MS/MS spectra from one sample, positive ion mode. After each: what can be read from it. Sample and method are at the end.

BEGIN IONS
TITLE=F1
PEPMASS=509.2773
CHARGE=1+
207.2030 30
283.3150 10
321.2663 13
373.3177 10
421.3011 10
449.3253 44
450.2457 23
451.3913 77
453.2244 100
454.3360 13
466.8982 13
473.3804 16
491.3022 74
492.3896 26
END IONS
Ion formula probably C29H43NaO4P+. Another ion of the same compound would help confirm this. Eluted at 6.2 min.

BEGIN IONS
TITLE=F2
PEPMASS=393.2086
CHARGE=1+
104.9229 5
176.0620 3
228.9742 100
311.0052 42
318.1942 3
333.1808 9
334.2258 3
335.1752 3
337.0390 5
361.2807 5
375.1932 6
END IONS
Ion formula probably C16H34NaO9+. Another ion of the same compound would help confirm this. Some main peaks are unassigned, so the spectrum may be mixed. Eluted at 2.6 min.

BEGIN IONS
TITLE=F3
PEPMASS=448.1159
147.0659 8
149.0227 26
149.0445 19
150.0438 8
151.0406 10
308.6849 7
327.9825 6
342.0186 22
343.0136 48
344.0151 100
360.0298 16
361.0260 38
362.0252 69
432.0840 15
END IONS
Small ions: 149.0445 C5H9O5+, 149.0227 C8H5O3+, 147.0659 C7H7N4+. No confident formula. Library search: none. Eluted at 16.3 min.

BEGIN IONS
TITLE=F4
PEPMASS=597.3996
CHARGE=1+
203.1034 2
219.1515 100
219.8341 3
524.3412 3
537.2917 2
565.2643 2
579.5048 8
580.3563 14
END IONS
Ion formula probably C34H53N4O5+. Another ion of the same compound would help confirm this. Some main peaks are unassigned, so the spectrum may be mixed. Eluted at 9.3 min.

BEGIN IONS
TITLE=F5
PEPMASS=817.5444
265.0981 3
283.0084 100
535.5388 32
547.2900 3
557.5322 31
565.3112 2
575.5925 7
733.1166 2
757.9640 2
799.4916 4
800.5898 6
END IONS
Likely formula C48H69N3O7 ([M+NH4]+, ion C48H73N4O7+). Another ion of the same compound would help confirm this. Eluted at 13.5 min.

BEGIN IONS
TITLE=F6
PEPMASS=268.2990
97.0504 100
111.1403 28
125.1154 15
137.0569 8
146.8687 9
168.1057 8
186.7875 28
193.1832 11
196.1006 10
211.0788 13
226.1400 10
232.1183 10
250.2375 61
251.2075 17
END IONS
Ion formula probably C18H38N+. Some main peaks are unassigned, so the spectrum may be mixed. Eluted at 12.0 min.

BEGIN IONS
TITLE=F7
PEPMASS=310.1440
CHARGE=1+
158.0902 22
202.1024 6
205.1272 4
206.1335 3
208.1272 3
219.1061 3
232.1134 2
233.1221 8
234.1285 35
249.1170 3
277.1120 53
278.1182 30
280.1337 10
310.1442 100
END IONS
Likely calcium adduct ion: CaC16H25NONa+. Eluted at 2.3 min.

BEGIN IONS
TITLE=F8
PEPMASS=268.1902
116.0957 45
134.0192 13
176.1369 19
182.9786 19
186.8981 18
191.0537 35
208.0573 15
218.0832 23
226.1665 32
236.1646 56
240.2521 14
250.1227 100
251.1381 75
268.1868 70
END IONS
Mass differences fit CH4O to 236.1646. No confident formula. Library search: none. Eluted at 2.9 min.

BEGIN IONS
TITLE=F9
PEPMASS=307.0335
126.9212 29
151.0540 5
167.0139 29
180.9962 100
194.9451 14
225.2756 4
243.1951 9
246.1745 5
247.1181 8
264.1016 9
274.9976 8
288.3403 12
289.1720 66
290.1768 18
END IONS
Ion formula probably C7H17O9P2+. Another ion of the same compound would help confirm this. Some main peaks are unassigned, so the spectrum may be mixed. Eluted at 2.3 min.

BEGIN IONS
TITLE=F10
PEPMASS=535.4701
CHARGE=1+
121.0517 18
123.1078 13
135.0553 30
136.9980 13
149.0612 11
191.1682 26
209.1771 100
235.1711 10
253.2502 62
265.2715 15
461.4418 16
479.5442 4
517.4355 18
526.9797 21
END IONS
Ion formula C34H63O4+; adduct and structure open. This scan alone may not settle the call. Some main peaks are unassigned, so the spectrum may be mixed. Eluted at 18.0 min.

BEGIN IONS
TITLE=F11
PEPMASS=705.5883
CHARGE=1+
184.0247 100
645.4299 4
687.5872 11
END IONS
Ion formula probably C39H82N2O6P+. Eluted at 19.2 min.

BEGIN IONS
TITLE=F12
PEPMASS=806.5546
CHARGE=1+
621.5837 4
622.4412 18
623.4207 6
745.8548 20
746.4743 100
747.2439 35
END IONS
Ion formula probably C44H80NNaO8P+. What was isolated is the M+2 isotope of that ion. Eluted at 18.7 min.

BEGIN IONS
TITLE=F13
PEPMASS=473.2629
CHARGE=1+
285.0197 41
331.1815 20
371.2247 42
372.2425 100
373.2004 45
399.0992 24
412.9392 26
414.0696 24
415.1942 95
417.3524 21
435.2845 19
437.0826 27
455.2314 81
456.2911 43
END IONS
Ion formula probably C26H37N2O6+. Some main peaks are unassigned, so the spectrum may be mixed. Eluted at 4.2 min.

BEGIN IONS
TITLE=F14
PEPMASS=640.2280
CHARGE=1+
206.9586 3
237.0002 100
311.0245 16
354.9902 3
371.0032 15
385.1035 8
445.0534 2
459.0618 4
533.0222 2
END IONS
Candidate ion formulas, none certain: C30H37F3N3O7S+ 0.37. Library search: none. Eluted at 19.6 min.

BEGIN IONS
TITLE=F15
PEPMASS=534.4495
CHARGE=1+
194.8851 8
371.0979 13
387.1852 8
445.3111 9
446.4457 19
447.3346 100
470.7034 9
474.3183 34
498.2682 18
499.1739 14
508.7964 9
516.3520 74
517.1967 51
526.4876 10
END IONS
Ion formula probably C33H60NO4+. Some main peaks are unassigned, so the spectrum may be mixed. Eluted at 15.0 min.

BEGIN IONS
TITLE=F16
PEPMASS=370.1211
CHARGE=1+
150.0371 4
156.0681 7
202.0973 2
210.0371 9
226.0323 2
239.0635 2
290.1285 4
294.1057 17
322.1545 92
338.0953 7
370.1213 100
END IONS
Candidate ion formulas, none certain: C19H20N3O3S+ 0.75. If right, neutral C19H19N3O3S, [M+H]+. Assuming C19H20N3O3S+: main product ions: 338.0953 C18H16N3O2S+, 322.1545 C19H20N3O2+, 294.1057 C17H16N3S+, 290.1285 C18H16N3O+, 210.0371 C13H8NS+, 150.0371 C8H8NS+. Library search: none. Eluted at 3.3 min.

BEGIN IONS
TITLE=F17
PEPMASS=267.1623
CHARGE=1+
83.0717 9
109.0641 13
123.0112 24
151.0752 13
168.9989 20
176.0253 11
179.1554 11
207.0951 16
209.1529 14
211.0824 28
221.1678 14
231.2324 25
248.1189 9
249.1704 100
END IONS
No confident formula. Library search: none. Eluted at 7.1 min.

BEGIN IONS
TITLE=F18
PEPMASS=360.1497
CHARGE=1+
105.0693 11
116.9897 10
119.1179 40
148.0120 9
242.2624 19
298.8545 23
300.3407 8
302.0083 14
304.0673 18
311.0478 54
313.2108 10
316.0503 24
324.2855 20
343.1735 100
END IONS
Small ions: 119.1179 C5H15N2O+, 105.0693 C8H9+. No confident formula. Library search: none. Eluted at 8.3 min.

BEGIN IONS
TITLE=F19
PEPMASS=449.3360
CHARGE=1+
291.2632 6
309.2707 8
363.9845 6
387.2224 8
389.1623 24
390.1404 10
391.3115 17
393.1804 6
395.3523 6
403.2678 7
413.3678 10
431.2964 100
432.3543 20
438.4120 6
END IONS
Ion formula probably C26H45N2O4+. This scan alone may not settle the call. Some main peaks are unassigned, so the spectrum may be mixed. Eluted at 17.9 min.

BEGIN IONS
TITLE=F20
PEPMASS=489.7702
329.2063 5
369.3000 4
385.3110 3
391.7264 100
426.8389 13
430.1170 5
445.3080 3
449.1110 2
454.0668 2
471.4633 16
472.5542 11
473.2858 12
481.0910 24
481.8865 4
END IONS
Likely inorganic or metal-containing ion. This scan alone may not settle the call. Eluted at 1.3 min.

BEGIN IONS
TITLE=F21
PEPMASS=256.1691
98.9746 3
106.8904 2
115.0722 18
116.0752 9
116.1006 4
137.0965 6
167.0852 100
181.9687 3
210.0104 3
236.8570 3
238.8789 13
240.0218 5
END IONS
Ion formula probably C17H22NO+. Eluted at 3.8 min.
Fragment ions: 167.0852 C13H11+; 137.0965 C9H13O+

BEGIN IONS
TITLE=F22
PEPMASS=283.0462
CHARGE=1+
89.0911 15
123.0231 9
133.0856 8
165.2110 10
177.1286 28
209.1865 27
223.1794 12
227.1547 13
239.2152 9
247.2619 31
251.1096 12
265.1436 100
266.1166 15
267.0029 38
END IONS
Small ions: 133.0856 C6H13O3+. No confident formula. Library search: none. Eluted at 6.6 min.

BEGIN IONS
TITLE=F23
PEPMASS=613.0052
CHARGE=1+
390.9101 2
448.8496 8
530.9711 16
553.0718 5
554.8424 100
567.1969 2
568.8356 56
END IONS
Likely inorganic or metal-containing ion. Eluted at 2.7 min.

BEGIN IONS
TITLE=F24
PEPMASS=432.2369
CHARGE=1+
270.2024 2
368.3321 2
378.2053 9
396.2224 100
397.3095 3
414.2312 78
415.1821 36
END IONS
Ion formula probably C24H34NO6+. Some main peaks are unassigned, so the spectrum may be mixed. Eluted at 4.1 min.

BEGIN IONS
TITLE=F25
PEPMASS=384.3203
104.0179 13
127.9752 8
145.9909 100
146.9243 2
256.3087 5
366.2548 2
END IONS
Ion formula C21H42N3O3+; adduct and structure open. This scan alone may not settle the call. Eluted at 9.9 min.

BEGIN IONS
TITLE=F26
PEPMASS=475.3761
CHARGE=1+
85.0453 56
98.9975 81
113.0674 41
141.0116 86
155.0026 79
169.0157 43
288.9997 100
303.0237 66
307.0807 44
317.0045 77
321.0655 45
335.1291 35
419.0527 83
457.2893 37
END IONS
Ion formula probably C30H51O4+. This scan alone may not settle the call. Some main peaks are unassigned, so the spectrum may be mixed. Eluted at 17.2 min.

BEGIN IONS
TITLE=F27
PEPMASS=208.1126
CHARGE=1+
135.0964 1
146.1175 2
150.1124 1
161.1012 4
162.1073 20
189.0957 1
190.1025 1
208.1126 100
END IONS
Mass differences fit CH2O2 to 162.1073. Small ions: 146.1175 C7H16NO2+. No confident formula. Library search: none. Eluted at 2.3 min.

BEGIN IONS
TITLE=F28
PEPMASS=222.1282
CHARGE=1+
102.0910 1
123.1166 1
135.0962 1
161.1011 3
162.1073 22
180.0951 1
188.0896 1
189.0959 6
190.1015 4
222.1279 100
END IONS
Mass differences fit CH4O to 190.1015, C2H4O2 to 162.1073. Small ions: 102.0910 C5H12NO+. No confident formula. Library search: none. Eluted at 3.0 min.

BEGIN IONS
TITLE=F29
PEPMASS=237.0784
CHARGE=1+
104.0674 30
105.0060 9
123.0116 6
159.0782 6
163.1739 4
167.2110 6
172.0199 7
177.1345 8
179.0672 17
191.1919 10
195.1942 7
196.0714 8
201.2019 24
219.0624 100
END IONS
Ion formula probably C12H14ClN2O+. Some main peaks are unassigned, so the spectrum may be mixed. Eluted at 12.2 min.

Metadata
MS platform: LTQ Velos ETD
Method: lipidomics LC-MS/MS positive mode
Run type: pooled QC
Study: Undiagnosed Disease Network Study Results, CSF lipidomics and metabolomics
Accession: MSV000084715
